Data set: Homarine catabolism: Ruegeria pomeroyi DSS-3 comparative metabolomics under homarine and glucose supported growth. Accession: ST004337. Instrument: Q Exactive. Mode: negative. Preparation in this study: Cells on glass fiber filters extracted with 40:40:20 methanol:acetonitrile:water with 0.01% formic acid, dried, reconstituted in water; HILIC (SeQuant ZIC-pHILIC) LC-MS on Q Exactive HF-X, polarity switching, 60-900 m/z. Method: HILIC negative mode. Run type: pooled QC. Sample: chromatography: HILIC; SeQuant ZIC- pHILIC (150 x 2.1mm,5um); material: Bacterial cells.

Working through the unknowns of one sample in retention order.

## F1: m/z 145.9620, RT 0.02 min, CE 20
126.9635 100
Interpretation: Likely inorganic or metal-containing ion. Confidence 0.65.

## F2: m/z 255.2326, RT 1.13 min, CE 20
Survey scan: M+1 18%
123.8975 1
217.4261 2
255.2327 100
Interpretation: Best ion formula, uncertain: C16H31O2-. This scan alone may not settle the call.

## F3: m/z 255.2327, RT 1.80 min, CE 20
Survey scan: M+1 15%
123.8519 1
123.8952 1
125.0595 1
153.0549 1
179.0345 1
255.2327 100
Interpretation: The ion is C16H31O2-.

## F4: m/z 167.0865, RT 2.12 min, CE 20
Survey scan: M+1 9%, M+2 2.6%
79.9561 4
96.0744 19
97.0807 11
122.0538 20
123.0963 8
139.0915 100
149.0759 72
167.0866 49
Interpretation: Neutral losses: H2O to 149.0759, CO to 139.0915.

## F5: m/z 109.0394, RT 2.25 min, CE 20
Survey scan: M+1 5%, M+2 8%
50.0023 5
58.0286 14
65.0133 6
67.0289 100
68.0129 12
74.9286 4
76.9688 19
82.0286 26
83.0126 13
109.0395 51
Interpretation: Neutral losses: HCN to 82.0286, C2H2O to 67.0289.

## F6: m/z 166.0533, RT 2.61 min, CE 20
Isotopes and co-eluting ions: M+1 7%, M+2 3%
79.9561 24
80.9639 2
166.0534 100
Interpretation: Likely inorganic or metal-containing ion. This scan alone may not settle the call. Confidence 0.78.

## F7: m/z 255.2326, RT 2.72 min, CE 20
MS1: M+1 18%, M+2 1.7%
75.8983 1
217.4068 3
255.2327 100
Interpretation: Best ion formula, uncertain: C16H31O2-. This scan alone may not settle the call.

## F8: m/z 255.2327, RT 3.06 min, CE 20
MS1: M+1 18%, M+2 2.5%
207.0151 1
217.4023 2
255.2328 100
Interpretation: Best ion formula, uncertain: C16H31O2-. This scan alone may not settle the call.

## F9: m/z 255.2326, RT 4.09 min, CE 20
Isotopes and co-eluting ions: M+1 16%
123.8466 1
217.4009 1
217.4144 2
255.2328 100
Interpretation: Best ion formula, uncertain: C16H31O2-. This scan alone may not settle the call.

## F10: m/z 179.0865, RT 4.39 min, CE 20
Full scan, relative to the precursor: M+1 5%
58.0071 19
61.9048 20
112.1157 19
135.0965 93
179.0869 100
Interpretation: Best ion formula, uncertain: C14H11-.

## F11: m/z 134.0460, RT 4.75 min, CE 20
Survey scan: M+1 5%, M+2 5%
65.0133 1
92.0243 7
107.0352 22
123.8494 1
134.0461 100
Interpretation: Neutral losses: HCN to 107.0352. Low-mass fragments fit 107.0352 C3H7O4-.

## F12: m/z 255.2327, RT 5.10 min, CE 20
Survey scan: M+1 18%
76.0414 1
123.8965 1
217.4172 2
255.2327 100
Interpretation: Best ion formula, uncertain: C16H31O2-. This scan alone may not settle the call.

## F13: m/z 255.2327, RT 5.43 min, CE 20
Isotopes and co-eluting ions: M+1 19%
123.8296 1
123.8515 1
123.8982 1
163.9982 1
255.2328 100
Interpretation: The ion is C16H31O2-.

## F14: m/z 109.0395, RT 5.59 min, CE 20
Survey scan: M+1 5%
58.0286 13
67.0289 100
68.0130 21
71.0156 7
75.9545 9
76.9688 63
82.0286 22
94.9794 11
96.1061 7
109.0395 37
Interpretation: Neutral losses: HCN to 82.0286, C2H2O to 67.0289.

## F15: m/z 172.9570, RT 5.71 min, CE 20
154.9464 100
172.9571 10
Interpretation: Likely inorganic or metal-containing ion. This scan alone may not settle the call. Confidence 0.73.
